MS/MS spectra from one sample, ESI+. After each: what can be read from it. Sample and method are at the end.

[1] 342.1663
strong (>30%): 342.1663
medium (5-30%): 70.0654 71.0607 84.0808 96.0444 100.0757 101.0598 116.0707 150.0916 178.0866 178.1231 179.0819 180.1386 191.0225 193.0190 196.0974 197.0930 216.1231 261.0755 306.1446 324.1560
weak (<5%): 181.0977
Tentative composition C15H24N3O6+. Confidence 0.86. It comes off at 0.7 min.
Peak formulas, by exact mass: 70.0654: C4H8N+ | 71.0607: C3H7N2+ | 84.0808: C5H10N+ | 96.0444: C5H6NO+ | 100.0757: C5H10NO+ | 101.0598: C5H9O2+ | 116.0707: C5H10NO2+ | 150.0916: C9H12NO+ | 178.0866: C10H12NO2+ | 178.1231: C11H16NO+ | 179.0819: C9H11N2O2+ | 180.1386: C11H18NO+ | 181.0977: C9H13N2O2+ | 196.0974: C10H14NO3+ | 197.0930: C9H13N2O3+ | 216.1231: C10H18NO4+ | 306.1446: C15H20N3O4+ loss of 2 H2O | 324.1560: C15H22N3O5+ loss of H2O | 342.1663: C15H24N3O6+ precursor

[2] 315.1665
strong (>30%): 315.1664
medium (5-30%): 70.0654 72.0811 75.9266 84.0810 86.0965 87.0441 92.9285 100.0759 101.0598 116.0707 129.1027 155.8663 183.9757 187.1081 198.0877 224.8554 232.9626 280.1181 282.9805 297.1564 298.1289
Neutral losses: H2O to 297.1564. Fragments with one fitting formula: 129.1027 C6H13N2O+, 116.0707 C5H10NO2+, 101.0598 C5H9O2+, 100.0759 C5H10NO+, 87.0441 C4H7O2+, 86.0965 C5H12N+, 84.0810 C5H10N+, 72.0811 C4H10N+, 70.0654 C4H8N+. Often a marker: 86.0965 (leucine or isoleucine immonium), 84.0810 (lysine or pipecolate immonium), 70.0654 (proline immonium); isomers are possible. Ranked ion formulas (unconfirmed): C13H23N4O5+, score 0.15. It comes off at 0.9 min.

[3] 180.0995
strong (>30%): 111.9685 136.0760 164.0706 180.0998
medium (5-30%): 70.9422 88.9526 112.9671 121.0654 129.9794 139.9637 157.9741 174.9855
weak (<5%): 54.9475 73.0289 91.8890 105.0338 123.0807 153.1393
Ion formula C8H15NNaO2+; adduct and structure open. This ion alone may not settle the call. Some main peaks are unassigned, so the spectrum may be mixed. It comes off at 1.0 min.

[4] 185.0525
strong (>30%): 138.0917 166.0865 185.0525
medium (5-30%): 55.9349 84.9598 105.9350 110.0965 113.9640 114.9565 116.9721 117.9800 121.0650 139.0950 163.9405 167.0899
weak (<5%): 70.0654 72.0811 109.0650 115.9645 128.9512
Fragments with one fitting formula: 121.0650 C8H9O+. It comes off at 1.3 min.

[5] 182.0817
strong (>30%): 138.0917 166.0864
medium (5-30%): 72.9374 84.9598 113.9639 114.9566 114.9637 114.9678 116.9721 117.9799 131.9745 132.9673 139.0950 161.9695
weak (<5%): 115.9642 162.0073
Likely formula C9H11NO3 ([M+H]+, ion C9H12NO3+). It comes off at 1.3 min.

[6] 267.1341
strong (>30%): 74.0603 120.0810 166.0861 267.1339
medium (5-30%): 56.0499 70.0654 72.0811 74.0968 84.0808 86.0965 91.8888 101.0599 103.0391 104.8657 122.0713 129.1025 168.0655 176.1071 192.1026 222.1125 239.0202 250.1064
[M+H]+ of C13H18N2O4; probably H-Thr-Phe-OH, CC(O)C(N)C(=O)NC(Cc1ccccc1)C(=O)O or a near isomer. Likely class: Carboxylic acids and derivatives. Confidence 0.76. It comes off at 2.0 min.
Possible structures for C13H18N2O4 [M+H]+ (probability): H-Thr-Phe-OH, CC(O)C(N)C(=O)NC(Cc1ccccc1)C(=O)O: 0.76 | none of these: 0.24
Peak formulas, by exact mass: 56.0499: C3H6N+ | 70.0654: C4H8N+ | 72.0811: C4H10N+ | 74.0603: C3H8NO+ | 74.0968: C4H12N+ | 84.0808: C5H10N+ | 86.0965: C5H12N+ | 101.0599: C5H9O2+ | 103.0391: C4H7O3+ | 120.0810: C8H10N+ | 129.1025: C6H13N2O+ | 166.0861: C9H12NO2+ | 168.0655: C8H10NO3+ loss of C5H9NO | 176.1071: C11H14NO+ loss of C2H5NO3 | 192.1026: C11H14NO2+ loss of C2H5NO2 | 222.1125: C12H16NO3+ loss of CH3NO | 267.1339: C13H19N2O4+ precursor

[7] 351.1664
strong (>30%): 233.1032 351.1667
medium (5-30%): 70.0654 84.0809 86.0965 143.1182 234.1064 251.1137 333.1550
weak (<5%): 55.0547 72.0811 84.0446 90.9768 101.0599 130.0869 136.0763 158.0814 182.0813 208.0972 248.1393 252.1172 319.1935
Likely formula C16H22N4O5 ([M+H]+, ion C16H23N4O5+). Confidence 0.83. It comes off at 2.1 min.
Peak formulas, by exact mass: 55.0547: C4H7+ | 70.0654: C4H8N+ | 72.0811: C4H10N+ | 84.0446: C4H6NO+ | 84.0809: C5H10N+ | 86.0965: C5H12N+ | 101.0599: C5H9O2+ | 130.0869: C6H12NO2+ | 136.0763: C8H10NO+ | 143.1182: C7H15N2O+ | 158.0814: C7H12NO3+ | 182.0813: C9H12NO3+ | 208.0972: C11H14NO3+ | 233.1032: C11H13N4O2+ | 248.1393: C13H18N3O2+ | 251.1137: C11H15N4O3+ | 333.1550: C16H21N4O4+ loss of H2O | 351.1667: C16H23N4O5+ precursor

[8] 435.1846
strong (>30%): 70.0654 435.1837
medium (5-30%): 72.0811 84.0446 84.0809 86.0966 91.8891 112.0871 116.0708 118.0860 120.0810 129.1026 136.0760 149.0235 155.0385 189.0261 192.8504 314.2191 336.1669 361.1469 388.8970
Fragments with one fitting formula: 136.0760 C8H10NO+, 129.1026 C6H13N2O+, 120.0810 C8H10N+, 118.0860 C5H12NO2+, 116.0708 C5H10NO2+, 112.0871 C5H10N3+, 86.0966 C5H12N+, 84.0809 C5H10N+, 84.0446 C4H6NO+, 72.0811 C4H10N+, 70.0654 C4H8N+. Often a marker: 136.0760 (tyrosine immonium), 120.0810 (phenylalanine immonium), 86.0966 (leucine or isoleucine immonium); isomers are possible. It comes off at 2.2 min.

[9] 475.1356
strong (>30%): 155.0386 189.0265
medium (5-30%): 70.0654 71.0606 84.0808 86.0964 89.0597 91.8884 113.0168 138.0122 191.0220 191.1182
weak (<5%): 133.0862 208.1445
Fragments with one fitting formula: 89.0597 C4H9O2+, 86.0964 C5H12N+, 84.0808 C5H10N+, 71.0606 C3H7N2+, 70.0654 C4H8N+. It comes off at 2.7 min.

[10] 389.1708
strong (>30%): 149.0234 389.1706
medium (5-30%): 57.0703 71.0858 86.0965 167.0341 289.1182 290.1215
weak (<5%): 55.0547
Likely formula C20H24N2O6 ([M+H]+, ion C20H25N2O6+). Confidence 0.80. It comes off at 2.8 min.
Peak formulas, by exact mass: 55.0547: C4H7+ | 57.0703: C4H9+ | 71.0858: C5H11+ | 86.0965: C5H12N+ | 149.0234: C8H5O3+ | 167.0341: C8H7O4+ | 289.1182: C15H17N2O4+ | 389.1706: C20H25N2O6+ precursor

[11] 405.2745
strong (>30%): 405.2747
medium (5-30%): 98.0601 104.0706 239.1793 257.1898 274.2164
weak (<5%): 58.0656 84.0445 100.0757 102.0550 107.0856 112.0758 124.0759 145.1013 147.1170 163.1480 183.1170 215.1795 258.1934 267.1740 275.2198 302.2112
Likely formula C23H36N2O4 ([M+H]+, ion C23H37N2O4+). Confidence 0.85. It comes off at 3.6 min.
Peak formulas, by exact mass: 58.0656: C3H8N+ | 84.0445: C4H6NO+ | 98.0601: C5H8NO+ | 100.0757: C5H10NO+ | 102.0550: C4H8NO2+ | 104.0706: C4H10NO2+ | 107.0856: C8H11+ | 112.0758: C6H10NO+ | 124.0759: C7H10NO+ | 145.1013: C11H13+ | 147.1170: C11H15+ | 163.1480: C12H19+ | 183.1170: C14H15+ | 215.1795: C16H23+ | 239.1793: C18H23+ | 257.1898: C18H25O+ | 274.2164: C18H28NO+ | 302.2112: C19H28NO2+ | 405.2747: C23H37N2O4+ precursor

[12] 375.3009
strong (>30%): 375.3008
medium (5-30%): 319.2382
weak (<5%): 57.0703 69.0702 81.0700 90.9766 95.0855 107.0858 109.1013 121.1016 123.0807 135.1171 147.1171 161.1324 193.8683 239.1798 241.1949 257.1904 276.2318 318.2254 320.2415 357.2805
Tentative composition C23H39N2O2+. Confidence 0.59. It comes off at 4.4 min.
Possible structures for C23H38N2O2 [M+H]+ (probability): CC(C)(C)NC(=O)C1CCC2C3CCC4NC(=O)CCC4(C)C3CCC12C: 0.38 | CC(C)(C)NC(=O)C1CCC2CC3CCC4NC(=O)CCC4(C)C3CC21C: 0.05 | none of these: 0.57
Peak formulas, by exact mass: 57.0703: C4H9+ | 69.0702: C5H9+ | 81.0700: C6H9+ | 95.0855: C7H11+ | 107.0858: C8H11+ | 109.1013: C8H13+ | 121.1016: C9H13+ | 123.0807: C8H11O+ | 135.1171: C10H15+ | 147.1171: C11H15+ | 161.1324: C12H17+ | 241.1949: C18H25+ | 257.1904: C18H25O+ | 276.2318: C18H30NO+ loss of C5H9NO | 319.2382: C19H31N2O2+ loss of C4H8 | 375.3008: C23H39N2O2+ precursor

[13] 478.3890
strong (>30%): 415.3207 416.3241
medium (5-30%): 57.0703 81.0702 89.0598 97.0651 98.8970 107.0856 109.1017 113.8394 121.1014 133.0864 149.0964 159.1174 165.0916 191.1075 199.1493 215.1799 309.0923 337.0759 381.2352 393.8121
Likely formula C29H48O4 ([M+NH4]+, ion C29H52NO4+). Confidence 0.76. It comes off at 4.7 min.
Peak formulas, by exact mass: 57.0703: C4H9+ | 81.0702: C6H9+ | 97.0651: C6H9O+ | 107.0856: C8H11+ | 109.1017: C8H13+ | 121.1014: C9H13+ | 149.0964: C10H13O+ | 159.1174: C12H15+ | 165.0916: C10H13O2+ | 191.1075: C12H15O2+ | 199.1493: C15H19+ | 215.1799: C16H23+ | 415.3207: C27H43O3+ loss of C2H9NO

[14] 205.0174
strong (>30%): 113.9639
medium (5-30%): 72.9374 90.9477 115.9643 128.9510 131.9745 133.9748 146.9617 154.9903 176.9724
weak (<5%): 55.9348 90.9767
Reads as inorganic or metal-containing ion. Confidence 0.80. It comes off at 8.4 min.

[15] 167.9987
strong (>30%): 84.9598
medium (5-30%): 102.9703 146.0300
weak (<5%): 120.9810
Reads as inorganic or metal-containing ion. Confidence 0.80. It comes off at 8.5 min.
